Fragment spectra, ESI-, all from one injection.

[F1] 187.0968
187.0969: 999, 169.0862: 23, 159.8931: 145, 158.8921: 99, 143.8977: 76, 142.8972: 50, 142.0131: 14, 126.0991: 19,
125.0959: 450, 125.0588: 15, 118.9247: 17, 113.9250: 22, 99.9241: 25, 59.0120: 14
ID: Reads as inorganic or metal-containing ion. This scan alone may not settle the call. tR 587 s. Collision energy 21.5.

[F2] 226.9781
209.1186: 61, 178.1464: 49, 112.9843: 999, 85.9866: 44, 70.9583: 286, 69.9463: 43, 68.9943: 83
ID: Reads as inorganic or metal-containing ion. This scan alone may not settle the call. tR 587 s. Collision energy 21.5.

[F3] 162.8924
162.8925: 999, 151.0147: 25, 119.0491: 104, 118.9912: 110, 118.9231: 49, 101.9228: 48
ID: Reads as inorganic or metal-containing ion. This scan alone may not settle the call. tR 587 s. Collision energy 21.5.

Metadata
Species: Solanum lycopersicum
Instrument: Thermo Q Exactive Plus Orbitrap
Preparation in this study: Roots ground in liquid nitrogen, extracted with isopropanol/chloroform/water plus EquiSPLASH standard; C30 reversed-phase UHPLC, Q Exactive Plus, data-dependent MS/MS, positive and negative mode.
Sample metadata: extract: isopropanol/chloroform/methanol lipid extraction; material: roots; method: C30 reversed phase, negative mode; strain: Moneymaker; treatment: hypoxia (48 h waterlogging)
Dataset: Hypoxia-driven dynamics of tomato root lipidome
